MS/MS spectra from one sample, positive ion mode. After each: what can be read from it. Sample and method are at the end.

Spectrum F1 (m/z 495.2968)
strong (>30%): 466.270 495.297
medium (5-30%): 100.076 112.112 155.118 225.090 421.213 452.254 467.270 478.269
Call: Ion C28H39N4O4+, likely [M+H]+ of C28H38N4O4; structure open. Class: Macrolactams. It comes off at 2.8 min.
Assigned peaks: m/z 100.076 C5H10NO+; m/z 112.112 C7H14N+; m/z 155.118 C8H15N2O+; m/z 421.213 C25H29N2O4+ loss of C3H10N2; m/z 452.254 C26H34N3O4+ loss of C2H5N; m/z 466.270 C27H36N3O4+ loss of CH3N; m/z 467.270 C26H35N4O4+ loss of C2H4; m/z 478.269 C28H36N3O4+ loss of NH3; m/z 495.297 C28H39N4O4+ (precursor)
Structure candidates for C28H38N4O4 [M+H]+, most likely first: 0.17 O=C1CC2NCCCNCCCCN(CCCN1)C(=O)CCc1ccc(O)c(c1)Oc1ccc2cc1 (in silico); 0.83 other

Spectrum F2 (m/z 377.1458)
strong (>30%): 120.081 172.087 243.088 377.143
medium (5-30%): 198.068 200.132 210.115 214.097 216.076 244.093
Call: [M+H]+ of C17H20N4O6, probably Riboflavin, Cc1cc2nc3c(=O)[nH]c(=O)nc-3n(CC(O)C(O)C(O)CO)c2cc1C. Class: Pteridines and derivatives. It comes off at 2.8 min.
Assigned peaks: m/z 120.081 C8H10N+; m/z 172.087 C10H10N3+; m/z 214.097 C12H12N3O+ loss of C5H9NO5; m/z 216.076 C11H10N3O2+ loss of C6H11NO4; m/z 377.143 C17H21N4O6+ (precursor)
Structure candidates for C17H20N4O6 [M+H]+, most likely first: 0.78 Riboflavin, Cc1cc2nc3c(=O)[nH]c(=O)nc-3n(CC(O)C(O)C(O)CO)c2cc1C; 0.06 Cc1cc2nc(-c3nnco3)c(=O)n(CC(O)C(O)C(O)CO)c2cc1C; 0.05 Cc1cc2nc3[nH]c(=O)n(CC(O)C(O)C(O)CO)c(=O)c3nc2cc1C; 0.03 Cc1cccc2c1nc1c(=O)n(C)c(=O)nc-1n2CC(O)C(O)C(O)CO; 0.08 other

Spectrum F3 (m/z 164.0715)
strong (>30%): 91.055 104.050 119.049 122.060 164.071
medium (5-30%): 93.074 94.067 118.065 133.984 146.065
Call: Tentative composition C9H10NO2+. It comes off at 2.9 min.

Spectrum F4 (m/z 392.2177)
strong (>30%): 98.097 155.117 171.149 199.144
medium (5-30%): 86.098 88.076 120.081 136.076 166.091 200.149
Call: Tentative composition C20H30N3O5+. A better scan would help confirm this. It comes off at 3.2 min.
Assigned peaks: m/z 88.076 C4H10NO+; m/z 98.097 C6H12N+; m/z 120.081 C8H10N+; m/z 136.076 C8H10NO+; m/z 155.117 C8H15N2O+; m/z 171.149 C9H19N2O+; m/z 199.144 C10H19N2O2+ loss of C10H11NO3

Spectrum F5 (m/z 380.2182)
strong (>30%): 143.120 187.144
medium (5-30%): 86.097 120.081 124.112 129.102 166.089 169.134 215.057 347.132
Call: Tentative composition C19H30N3O5+. It comes off at 3.2 min.
Assigned peaks: m/z 86.097 C5H12N+; m/z 120.081 C8H10N+; m/z 124.112 C8H14N+; m/z 129.102 C6H13N2O+; m/z 143.120 C7H15N2O+; m/z 169.134 C9H17N2O+; m/z 187.144 C9H19N2O2+ loss of C10H11NO3
Structure candidates for C19H29N3O5 [M+H]+, most likely first: 0.19 Thr-Ile-Phe, CCC(C)C(NC(=O)C(N)C(C)O)C(=O)NC(Cc1ccccc1)C(=O)O; 0.11 Thr-Leu-Phe, CC(C)CC(NC(=O)C(N)C(C)O)C(=O)NC(Cc1ccccc1)C(=O)O; 0.03 Leu-Thr-Phe, CC(C)CC(N)C(=O)NC(C(=O)NC(Cc1ccccc1)C(=O)O)C(C)O; 0.67 other

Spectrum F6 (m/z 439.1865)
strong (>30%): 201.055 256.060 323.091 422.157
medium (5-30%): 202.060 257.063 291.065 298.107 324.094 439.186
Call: Ion C24H27N2O6+, likely [M+H]+ of C24H26N2O6; structure open. It comes off at 3.3 min.
Assigned peaks: m/z 201.055 C12H9O3+; m/z 256.060 C14H10NO4+ loss of C10H17NO2; m/z 291.065 C18H11O4+ loss of C6H16N2O2; m/z 298.107 C17H16NO4+ loss of C7H11NO2; m/z 323.091 C19H15O5+ loss of C5H12N2O; m/z 439.186 C24H27N2O6+ (precursor)

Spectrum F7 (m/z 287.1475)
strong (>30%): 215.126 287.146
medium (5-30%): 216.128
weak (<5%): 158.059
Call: Ion C12H24NaO6+, likely [M+Na]+ of C12H24O6; structure open. Class: Carboxylic acids and derivatives. A better scan would help confirm this. It comes off at 3.3 min.
Assigned peaks: m/z 215.126 C9H20NaO4+ loss of C3H4O2; m/z 287.146 C12H24NaO6+ (precursor)
Structure candidates for C12H24O6 [M+Na]+, most likely first: 0.24 3-[2-[2-(2-propoxyethoxy)ethoxy]ethoxy]propanoic acid, CCCOCCOCCOCCOCCC(=O)O; 0.05 CC(O)COC(C)COC(C)COC(C)C(=O)O (in silico); 0.71 other

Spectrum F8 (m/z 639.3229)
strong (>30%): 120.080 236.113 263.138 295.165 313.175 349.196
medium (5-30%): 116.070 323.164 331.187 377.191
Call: Ion C30H47N4O11+, likely [M+H]+ of C30H46N4O11; structure open. Class: Carboxylic acids and derivatives. It comes off at 3.4 min.
Assigned peaks: m/z 116.070 C5H10NO2+; m/z 120.080 C8H10N+; m/z 236.113 C9H18NO6+; m/z 323.164 C21H23O3+; m/z 331.187 C15H27N2O6+
Structure candidates for C30H46N4O11 [M+H]+, most likely first: 0.09 CC(C)CC(NC(=O)C(NCC(=O)C(O)C(O)C(O)CO)C(C)O)C(=O)NC(Cc1ccccc1)C(=O)N1CCCC1C(=O)O (in silico); 0.09 CCC(C)C(NC(=O)C(NCC(=O)C(O)C(O)C(O)CO)C(C)O)C(=O)NC(Cc1ccccc1)C(=O)N1CCCC1C(=O)O (in silico); 0.82 other

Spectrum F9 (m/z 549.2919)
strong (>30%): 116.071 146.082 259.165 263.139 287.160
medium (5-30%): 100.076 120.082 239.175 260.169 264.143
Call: Tentative composition C27H41N4O8+. It comes off at 3.6 min.
Assigned peaks: m/z 100.076 C5H10NO+; m/z 116.071 C5H10NO2+; m/z 120.082 C8H10N+; m/z 146.082 C6H12NO3+; m/z 239.175 C13H23N2O2+; m/z 259.165 C12H23N2O4+; m/z 263.139 C14H19N2O3+; m/z 287.160 C13H23N2O5+

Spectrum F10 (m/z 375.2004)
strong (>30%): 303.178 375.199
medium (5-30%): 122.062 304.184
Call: Ion C16H32NaO8+, likely [M+Na]+ of C16H32O8; structure open. Class: Carboxylic acids and derivatives. A better scan would help confirm this. It comes off at 3.7 min.
Assigned peaks: m/z 303.178 C13H28NaO6+ loss of C3H4O2; m/z 375.199 C16H32NaO8+ (precursor)
Structure candidates for C16H32O8 [M+Na]+, most likely first: 0.09 CCCOCCOCCOCCOCCOCCOCCC(=O)O; 0.04 CC(C)OCCOCCOCCOCCOCCOCCC(=O)O; 0.87 other

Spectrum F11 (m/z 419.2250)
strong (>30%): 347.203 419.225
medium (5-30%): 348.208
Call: Ion C18H36NaO9+, likely [M+Na]+ of C18H36O9; structure open. Class: Carboxylic acids and derivatives. It comes off at 3.8 min.
Assigned peaks: m/z 347.203 C15H32NaO7+ loss of C3H4O2; m/z 419.225 C18H36NaO9+ (precursor)
Structure candidates for C18H36O9 [M+Na]+, most likely first: 0.06 CCCOCCOCCOCCOCCOCCOCCOCCC(=O)O; 0.04 O=C(O)CCOCCCOCCCOCCCOCCCOCC(O)CO (in silico); 0.04 CC(C)OCCOCCOCCOCCOCCOCCOCCC(=O)O; 0.03 COCCOCCOCCOCCOCCCOCCCOCCC(=O)O (in silico); 0.83 other

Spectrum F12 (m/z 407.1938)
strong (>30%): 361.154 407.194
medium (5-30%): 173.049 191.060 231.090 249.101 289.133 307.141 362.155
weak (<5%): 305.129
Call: Tentative composition C22H28N2NaO4+. A better scan would help confirm this. It comes off at 3.8 min.
Assigned peaks: m/z 191.060 C13H7N2+; m/z 231.090 C14H12N2Na+ loss of C8H16O4; m/z 307.141 C17H20N2NaO2+ loss of C5H8O2; m/z 361.154 C20H22N2NaO3+ loss of C2H6O; m/z 407.194 C22H28N2NaO4+ (precursor)

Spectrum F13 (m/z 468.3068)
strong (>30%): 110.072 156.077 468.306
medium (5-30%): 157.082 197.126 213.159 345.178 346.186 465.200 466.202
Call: Tentative composition C24H42N3O6+. Class: Carboxylic acids and derivatives. It comes off at 4.0 min.
Assigned peaks: m/z 110.072 C5H8N3+; m/z 156.077 C6H10N3O2+; m/z 213.159 C11H21N2O2+; m/z 468.306 C24H42N3O6+ (precursor)
Structure candidates for C24H41N3O6 [M+H]+, most likely first: 0.11 CCCCCCCCC1OOC(CCCCCCCC(=O)NC(Cc2cnc[nH]2)C(=O)O)O1 (in silico); 0.89 other

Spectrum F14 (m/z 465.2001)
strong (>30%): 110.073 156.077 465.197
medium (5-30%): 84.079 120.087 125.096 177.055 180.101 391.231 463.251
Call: Ion C24H30N2NaO6+, likely [M+Na]+ of C24H30N2O6; structure open. Another ion of the same compound would help confirm this. It comes off at 4.0 min.
Assigned peaks: m/z 125.096 C8H13O+; m/z 177.055 C10H9O3+; m/z 465.197 C24H30N2NaO6+ (precursor)

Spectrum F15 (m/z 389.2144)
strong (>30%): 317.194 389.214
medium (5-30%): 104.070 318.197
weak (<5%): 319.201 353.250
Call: Tentative composition C17H34NaO8+. It comes off at 4.0 min.
Assigned peaks: m/z 317.194 C14H30NaO6+ loss of C3H4O2; m/z 389.214 C17H34NaO8+ (precursor)
Structure candidates for C17H34O8 [M+Na]+, most likely first: 0.37 CCCCOCCOCCOCCOCCOCCOCCC(=O)O; 0.63 other

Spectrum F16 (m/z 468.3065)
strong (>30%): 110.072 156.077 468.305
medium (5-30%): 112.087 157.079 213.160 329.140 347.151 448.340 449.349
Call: Tentative composition C24H42N3O6+. Class: Carboxylic acids and derivatives. It comes off at 4.0 min.
Assigned peaks: m/z 110.072 C5H8N3+; m/z 112.087 C5H10N3+; m/z 156.077 C6H10N3O2+; m/z 213.160 C11H21N2O2+; m/z 468.305 C24H42N3O6+ (precursor)
Structure candidates for C24H41N3O6 [M+H]+, most likely first: 0.10 CCCCCCCCC1OOC(CCCCCCCC(=O)NC(Cc2cnc[nH]2)C(=O)O)O1 (in silico); 0.90 other

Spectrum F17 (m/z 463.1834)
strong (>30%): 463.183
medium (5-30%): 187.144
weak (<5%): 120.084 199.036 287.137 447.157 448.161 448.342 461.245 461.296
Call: Likely Diferuloyl putrescine, COc1cc(C=CC(=O)NCCCCNC(=O)C=Cc2ccc(O)c(OC)c2)ccc1O or a close isomer (C24H28N2O6, [M+Na]+). Another ion of the same compound would help confirm this. It comes off at 4.0 min.
Assigned peaks: m/z 187.144 C9H19N2O2+; m/z 287.137 C14H20N2NaO3+ loss of C10H8O3; m/z 447.157 C23H24N2NaO6+ loss of CH4; m/z 463.183 C24H28N2NaO6+ (precursor)

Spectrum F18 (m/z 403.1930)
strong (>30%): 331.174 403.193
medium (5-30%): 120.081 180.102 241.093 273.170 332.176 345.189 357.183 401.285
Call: Ion C17H32NaO9+, likely [M+Na]+ of C17H32O9; structure open. A better scan would help confirm this. It comes off at 4.1 min.
Assigned peaks: m/z 241.093 C8H17O8+ loss of C9H15NaO; m/z 403.193 C17H32NaO9+ (precursor)
Structure candidates for C17H32O9 [M+Na]+, most likely first: 0.15 C=CCOCCOCCOCCOCCOCCOCCOCC(=O)O; 0.09 C=COCCOCCOCCOCCOCCOCCOCCC(=O)O; 0.03 C=CC(=O)OCCOCCOCCOCCOCCOCCOCCO; 0.73 other

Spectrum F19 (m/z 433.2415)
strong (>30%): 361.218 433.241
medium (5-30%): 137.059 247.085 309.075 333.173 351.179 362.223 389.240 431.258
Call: Tentative composition C19H38NaO9+. A better scan would help confirm this. It comes off at 4.1 min.
Assigned peaks: m/z 137.059 C6H10NaO2+; m/z 361.218 C16H34NaO7+ loss of C3H4O2; m/z 433.241 C19H38NaO9+ (precursor)
Structure candidates for C19H38O9 [M+Na]+, most likely first: 0.16 CCCCOCCOCCOCCOCCOCCOCCOCCC(=O)O; 0.84 other

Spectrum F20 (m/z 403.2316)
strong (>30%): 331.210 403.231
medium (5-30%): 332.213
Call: Ion C18H36NaO8+, likely [M+Na]+ of C18H36O8; structure open. It comes off at 4.3 min.
Structure candidates for C18H36O8 [M+Na]+, most likely first: 0.30 CC(O)COC(C)COC(C)COC(C)COC(C)COCCC(=O)O; 0.12 CCC(C)COCCOCCOCCOCCOCCOCCC(=O)O; 0.03 CC(O)COC(C)COC(C)COC(C)COC(C)COC(C)C(=O)O (in silico); 0.55 other

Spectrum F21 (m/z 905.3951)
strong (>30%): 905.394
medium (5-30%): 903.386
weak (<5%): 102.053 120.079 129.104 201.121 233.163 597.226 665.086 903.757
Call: Tentative composition C49H54N8NaO8+. A better scan would help confirm this. It comes off at 4.3 min.
Assigned peaks: m/z 120.079 C6H11NNa+; m/z 129.104 C6H13N2O+; m/z 905.394 C49H54N8NaO8+ (precursor)

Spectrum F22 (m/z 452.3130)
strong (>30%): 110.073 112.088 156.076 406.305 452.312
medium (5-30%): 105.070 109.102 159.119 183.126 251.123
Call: Tentative composition C24H42N3O5+. It comes off at 4.3 min.
Assigned peaks: m/z 105.070 C8H9+; m/z 109.102 C8H13+; m/z 112.088 C5H10N3+; m/z 156.076 C6H10N3O2+; m/z 406.305 C23H40N3O3+ loss of CH2O2; m/z 452.312 C24H42N3O5+ (precursor)

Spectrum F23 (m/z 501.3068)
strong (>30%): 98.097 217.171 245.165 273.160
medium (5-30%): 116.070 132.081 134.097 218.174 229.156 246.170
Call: By mass alone: 134.097 C9H12N+, 132.081 C9H10N+, 116.070 C5H10NO2+, 98.097 C6H12N+. No formula scored well. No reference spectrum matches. It comes off at 4.4 min.

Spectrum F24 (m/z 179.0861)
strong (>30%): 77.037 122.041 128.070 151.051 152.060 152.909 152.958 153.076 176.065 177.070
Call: Ion formula C14H11+; adduct and structure open. It comes off at 4.6 min.

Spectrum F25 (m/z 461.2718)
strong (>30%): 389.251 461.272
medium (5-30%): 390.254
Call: Ion C21H42NaO9+, likely [M+Na]+ of C21H42O9; structure open. A better scan would help confirm this. It comes off at 4.6 min.
Assigned peaks: m/z 389.251 C18H38NaO7+ loss of C3H4O2; m/z 461.272 C21H42NaO9+ (precursor)
Structure candidates for C21H42O9 [M+Na]+, most likely first: 0.17 CC(O)COC(C)COC(C)COC(C)COC(C)COC(C)COCCC(=O)O; 0.08 CC(O)COC(C)COC(C)COC(C)COC(C)COC(C)COC(C)C(=O)O (in silico); 0.75 other

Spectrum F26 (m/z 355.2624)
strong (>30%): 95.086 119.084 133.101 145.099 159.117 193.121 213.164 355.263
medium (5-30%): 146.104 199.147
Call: Ion formula C24H35O2+; adduct and structure open. Class: Steroids and steroid derivatives. It comes off at 4.7 min.
Assigned peaks: m/z 95.086 C7H11+; m/z 133.101 C10H13+; m/z 159.117 C12H15+ loss of C12H20O2; m/z 213.164 C16H21+ loss of C8H14O2; m/z 355.263 C24H35O2+ (precursor)

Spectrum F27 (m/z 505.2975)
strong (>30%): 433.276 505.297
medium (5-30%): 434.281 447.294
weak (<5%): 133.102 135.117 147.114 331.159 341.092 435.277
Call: By mass alone: 135.117 C10H15+, 133.102 C10H13+. No formula scored well. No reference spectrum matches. It comes off at 4.8 min.

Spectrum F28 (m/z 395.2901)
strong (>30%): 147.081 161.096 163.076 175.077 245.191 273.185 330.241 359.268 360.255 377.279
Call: Tentative composition C22H39N2O4+. The call may need more than this one scan. It comes off at 4.8 min.
Assigned peaks: m/z 147.081 C10H11O+; m/z 161.096 C11H13O+; m/z 163.076 C10H11O2+; m/z 175.077 C11H11O2+; m/z 245.191 C17H25O+ loss of C5H14N2O3; m/z 359.268 C22H35N2O2+ loss of 2 H2O; m/z 360.255 C22H34NO3+ loss of H2O + NH3; m/z 377.279 C22H37N2O3+ loss of H2O

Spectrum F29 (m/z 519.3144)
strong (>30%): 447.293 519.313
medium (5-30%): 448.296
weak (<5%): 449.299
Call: Ion C24H48NaO10+, likely [M+Na]+ of C24H48O10; structure open. Class: Carboxylic acids and derivatives. It comes off at 5.0 min.
Structure candidates for C24H48O10 [M+Na]+, most likely first: 0.22 CC(O)COC(C)COC(C)COC(C)COC(C)COC(C)COC(C)COCCC(=O)O; 0.04 CC(O)COC(C)COC(C)COC(C)COC(C)COC(C)COC(C)COC(C)C(=O)O (in silico); 0.03 CCCCCCCOCCOCCOCCOCCOCCOCCOCCOCCC(=O)O; 0.03 CC(CO)OCC(C)OCC(C)OCC(C)OCC(C)OCC(C)OCC(C)OCCC(=O)O (in silico); 0.68 other

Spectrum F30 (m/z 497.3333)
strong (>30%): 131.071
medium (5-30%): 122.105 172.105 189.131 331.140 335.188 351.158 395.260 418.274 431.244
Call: Tentative composition C24H49O10+. Another ion of the same compound would help confirm this. Much of the strong signal is not assigned to this ion. It comes off at 5.0 min.

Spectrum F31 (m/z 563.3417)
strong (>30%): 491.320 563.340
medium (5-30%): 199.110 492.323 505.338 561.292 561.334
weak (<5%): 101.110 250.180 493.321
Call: Tentative composition C27H48N4NaO7+. A better scan would help confirm this. It comes off at 5.1 min.
Assigned peaks: m/z 491.320 C24H44N4NaO5+ loss of C3H4O2

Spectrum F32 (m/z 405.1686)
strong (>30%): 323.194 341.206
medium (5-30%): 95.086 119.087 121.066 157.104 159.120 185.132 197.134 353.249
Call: Tentative composition C25H25O5+. The call may need more than this one scan. Much of the strong signal is not assigned to this ion. It comes off at 5.3 min.

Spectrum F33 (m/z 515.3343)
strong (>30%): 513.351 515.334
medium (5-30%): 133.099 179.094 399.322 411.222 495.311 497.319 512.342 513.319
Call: Tentative composition C26H47N2O8+. A better scan would help confirm this. It comes off at 5.3 min.

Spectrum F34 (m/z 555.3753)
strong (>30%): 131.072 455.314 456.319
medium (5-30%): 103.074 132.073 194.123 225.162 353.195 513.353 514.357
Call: No formula scored well. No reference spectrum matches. It comes off at 5.4 min.

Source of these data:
Organism: Mus musculus
Mass spectrometer: maXis
Study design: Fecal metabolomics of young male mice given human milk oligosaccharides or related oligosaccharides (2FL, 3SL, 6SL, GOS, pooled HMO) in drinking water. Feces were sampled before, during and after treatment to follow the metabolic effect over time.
This injection: material: feces; treatment stage: Treatment; method: C18 reverse phase, positive ESI LC-MS/MS; treatment: pHMO in drinking water; time: day of treatment: d3
Accession: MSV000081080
